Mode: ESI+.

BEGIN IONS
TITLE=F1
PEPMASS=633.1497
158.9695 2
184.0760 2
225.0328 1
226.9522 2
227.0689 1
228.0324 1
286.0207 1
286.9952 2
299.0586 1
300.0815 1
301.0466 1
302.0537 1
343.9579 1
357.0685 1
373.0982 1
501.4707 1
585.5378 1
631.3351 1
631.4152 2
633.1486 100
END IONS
Reads as siloxane background ion. A better scan would help confirm this. (p = 0.93). RT 8.1 min.

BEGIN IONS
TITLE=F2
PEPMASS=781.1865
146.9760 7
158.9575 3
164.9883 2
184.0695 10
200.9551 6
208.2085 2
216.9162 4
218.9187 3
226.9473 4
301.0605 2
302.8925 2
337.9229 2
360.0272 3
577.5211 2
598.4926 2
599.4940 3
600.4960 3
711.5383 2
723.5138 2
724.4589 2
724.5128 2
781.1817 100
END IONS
Reads as siloxane background ion. A better scan would help confirm this. (p = 0.93). RT 8.9 min.

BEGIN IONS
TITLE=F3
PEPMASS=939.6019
219.1721 1 C15H23O+
661.3986 1 C37H57O10+
662.3995 1
937.5901 2
939.5979 100 precursor
END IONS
Best ion formula, uncertain: C51H88O13P+. A better scan would help confirm this. (p = 0.71). RT 8.6 min.

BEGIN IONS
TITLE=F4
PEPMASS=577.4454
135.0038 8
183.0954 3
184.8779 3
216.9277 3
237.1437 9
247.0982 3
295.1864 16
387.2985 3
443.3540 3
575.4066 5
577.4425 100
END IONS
Best ion formula, uncertain: C35H61O6+. A better scan would help confirm this. RT 9.1 min.

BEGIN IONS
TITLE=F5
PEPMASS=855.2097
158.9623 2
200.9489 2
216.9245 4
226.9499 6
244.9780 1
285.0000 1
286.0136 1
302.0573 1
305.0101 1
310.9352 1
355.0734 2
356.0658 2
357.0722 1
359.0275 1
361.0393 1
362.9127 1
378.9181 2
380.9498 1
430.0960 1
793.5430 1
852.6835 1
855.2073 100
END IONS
Best ion formula, uncertain: C42H40NaO18+. A better scan would help confirm this. RT 9.3 min.

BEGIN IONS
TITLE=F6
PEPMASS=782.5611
124.9973 4
134.9963 3
140.0795 3
146.9840 25 C4H4O4P+
158.9658 5
184.0725 100
216.9326 3
218.9185 5
239.2095 3
244.9552 3
255.1426 3
265.2361 4
577.5161 7
577.5450 6
598.5267 3
599.4379 6
599.4932 4
599.5494 3
600.5062 4
601.5252 4
723.4922 7 C39H73NaO8P+
724.4871 4
END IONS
Ion formula C42H82NNaO8P+; adduct and structure open. A better scan would help confirm this. (p = 0.95). RT 8.7 min.

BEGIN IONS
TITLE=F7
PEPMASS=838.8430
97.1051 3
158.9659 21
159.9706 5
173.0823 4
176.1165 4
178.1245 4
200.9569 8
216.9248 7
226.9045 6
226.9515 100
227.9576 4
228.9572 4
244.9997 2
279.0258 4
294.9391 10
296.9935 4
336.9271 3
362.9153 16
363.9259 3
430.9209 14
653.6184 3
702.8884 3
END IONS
Probably not a sample metabolite as such: salt cluster ion, C12H12O24Na13+. A better scan would help confirm this. (p = 0.70). RT 10.0 min.

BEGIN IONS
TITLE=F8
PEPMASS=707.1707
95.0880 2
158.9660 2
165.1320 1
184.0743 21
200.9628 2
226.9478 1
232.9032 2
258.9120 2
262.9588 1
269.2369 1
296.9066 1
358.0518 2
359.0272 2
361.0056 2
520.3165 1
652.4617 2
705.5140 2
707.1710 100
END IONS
Reads as siloxane background ion. A better scan would help confirm this. (p = 0.93). RT 8.6 min.

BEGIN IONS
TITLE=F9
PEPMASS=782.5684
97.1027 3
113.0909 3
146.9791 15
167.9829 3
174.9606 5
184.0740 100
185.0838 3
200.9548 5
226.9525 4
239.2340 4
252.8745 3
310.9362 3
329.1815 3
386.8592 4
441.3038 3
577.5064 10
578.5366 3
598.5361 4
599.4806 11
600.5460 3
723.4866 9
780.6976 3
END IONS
Likely the lipid PC 36:4 (C44H80NO8P, [M+H]+). (p = 0.72). RT 8.6 min.

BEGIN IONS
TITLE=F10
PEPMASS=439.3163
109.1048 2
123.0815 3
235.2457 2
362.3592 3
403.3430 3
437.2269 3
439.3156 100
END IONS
Best ion formula, uncertain: C27H44NaO3+. This ion alone may not settle the call. RT 7.8 min.

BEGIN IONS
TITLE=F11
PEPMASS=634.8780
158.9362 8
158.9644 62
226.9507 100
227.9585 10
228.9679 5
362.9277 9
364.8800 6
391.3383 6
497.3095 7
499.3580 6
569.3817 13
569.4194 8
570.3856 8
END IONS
Reads as inorganic or metal-containing ion. A better scan would help confirm this. (p = 0.78). RT 9.3 min.

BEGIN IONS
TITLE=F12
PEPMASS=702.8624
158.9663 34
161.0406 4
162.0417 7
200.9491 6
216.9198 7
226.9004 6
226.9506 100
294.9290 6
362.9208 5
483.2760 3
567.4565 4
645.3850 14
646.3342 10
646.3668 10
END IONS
Probably not a sample metabolite as such: salt cluster ion, C7H14O21P2Na9+. A better scan would help confirm this. (p = 0.80). RT 9.6 min.

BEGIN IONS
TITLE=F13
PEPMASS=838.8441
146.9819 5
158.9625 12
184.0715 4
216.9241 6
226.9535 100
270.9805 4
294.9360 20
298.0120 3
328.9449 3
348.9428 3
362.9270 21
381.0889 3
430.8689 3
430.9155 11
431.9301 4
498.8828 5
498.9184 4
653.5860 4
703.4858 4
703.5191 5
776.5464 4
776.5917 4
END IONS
Probably not a sample metabolite as such: salt cluster ion, C12H8O20F6Na11+. (p = 0.89). RT 9.6 min.

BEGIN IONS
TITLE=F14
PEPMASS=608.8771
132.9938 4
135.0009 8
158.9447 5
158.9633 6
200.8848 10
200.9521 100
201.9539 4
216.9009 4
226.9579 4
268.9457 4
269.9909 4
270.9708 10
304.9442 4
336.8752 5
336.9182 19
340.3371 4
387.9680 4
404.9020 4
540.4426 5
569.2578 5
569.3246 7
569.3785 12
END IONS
Reads as inorganic or metal-containing ion. A better scan would help confirm this. (p = 0.78). RT 9.3 min.

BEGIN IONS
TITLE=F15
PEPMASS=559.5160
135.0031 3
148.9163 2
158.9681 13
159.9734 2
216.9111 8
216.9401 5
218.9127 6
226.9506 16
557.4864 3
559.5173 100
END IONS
Reads as inorganic or metal-containing ion. (p = 0.80). RT 9.9 min.

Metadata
Source given for the study: animalia
Mass spectrometer: maXis
Preparation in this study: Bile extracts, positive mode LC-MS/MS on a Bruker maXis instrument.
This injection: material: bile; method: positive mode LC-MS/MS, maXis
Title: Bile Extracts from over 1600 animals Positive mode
